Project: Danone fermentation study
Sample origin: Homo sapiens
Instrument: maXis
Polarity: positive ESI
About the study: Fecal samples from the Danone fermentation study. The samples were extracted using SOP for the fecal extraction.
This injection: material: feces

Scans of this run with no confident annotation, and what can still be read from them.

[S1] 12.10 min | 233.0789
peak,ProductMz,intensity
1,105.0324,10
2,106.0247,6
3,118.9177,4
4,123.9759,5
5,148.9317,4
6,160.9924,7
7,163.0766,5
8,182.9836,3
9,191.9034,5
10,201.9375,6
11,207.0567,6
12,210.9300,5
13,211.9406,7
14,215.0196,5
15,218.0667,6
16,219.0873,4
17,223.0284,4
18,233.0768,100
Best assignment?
Ion formula probably C11H14NaO4+. This scan alone may not settle the call.

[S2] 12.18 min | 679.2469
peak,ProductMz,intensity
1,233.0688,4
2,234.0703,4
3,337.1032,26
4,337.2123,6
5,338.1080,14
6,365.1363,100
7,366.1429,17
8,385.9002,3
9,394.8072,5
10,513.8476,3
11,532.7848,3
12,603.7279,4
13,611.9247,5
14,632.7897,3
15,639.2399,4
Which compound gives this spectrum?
Ion C35H35N8O5S+, likely [M+H]+ of C35H34N8O5S; structure open. This scan alone may not settle the call.
Peak formulas, by exact mass: 639.2399: C34H35N6O5S+ loss of CN2
Chance of each structure for C35H34N8O5S [M+H]+: [C-]#[N+]C(=Cc1cc2c(s1)-c1ccc(N(C)CCOC(=O)NCc3ccc(COc4nc(N)nc5nc[nH]c45)cc3)cc1C2(C)C)C(=O)OC, p=0.28; COC(=O)C(C#N)=Cc1cc2c(s1)-c1ccc(N(C)CCOC(=O)NCc3ccc(COc4nc(N)nc5nc[nH]c45)cc3)cc1C2(C)C, p=0.15; other, p=0.57

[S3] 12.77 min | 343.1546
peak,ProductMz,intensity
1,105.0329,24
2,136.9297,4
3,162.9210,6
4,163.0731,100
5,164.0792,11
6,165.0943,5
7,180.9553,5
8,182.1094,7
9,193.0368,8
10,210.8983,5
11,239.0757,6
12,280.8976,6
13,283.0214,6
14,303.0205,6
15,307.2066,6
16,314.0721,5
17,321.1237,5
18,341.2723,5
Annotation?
Composition C20H23O5+; not identified further. This scan alone may not settle the call. Some main peaks are unassigned, so the spectrum may be mixed.

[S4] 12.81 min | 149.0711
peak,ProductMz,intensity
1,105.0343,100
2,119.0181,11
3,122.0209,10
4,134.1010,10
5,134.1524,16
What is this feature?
Ion C8H9N2O+, likely [M+H]+ of C8H8N2O; structure open.
Peak formulas, by exact mass: 105.0343: C7H5O+ loss of CH4N2
Chance of each structure for C8H8N2O [M+H]+: 2-hydrazinylidene-1-phenylethanone, NN=CC(=O)c1ccccc1, p=0.11; 4a,8a-dihydro-3H-quinazolin-4-one, O=C1NC=NC2C=CC=CC12, p=0.04; other, p=0.85

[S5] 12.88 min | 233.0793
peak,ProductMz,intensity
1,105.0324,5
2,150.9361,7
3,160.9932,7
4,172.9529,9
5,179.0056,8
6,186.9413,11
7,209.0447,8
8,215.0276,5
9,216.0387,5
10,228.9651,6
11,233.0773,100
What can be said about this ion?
Ion formula probably C11H14NaO4+. This scan alone may not settle the call.

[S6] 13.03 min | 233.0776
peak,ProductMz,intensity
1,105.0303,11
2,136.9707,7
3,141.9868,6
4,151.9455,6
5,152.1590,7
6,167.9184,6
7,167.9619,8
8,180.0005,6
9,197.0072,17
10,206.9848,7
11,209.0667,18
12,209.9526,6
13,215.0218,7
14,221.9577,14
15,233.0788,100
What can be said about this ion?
Ion formula probably C11H14NaO4+. This ion alone may not settle the call.
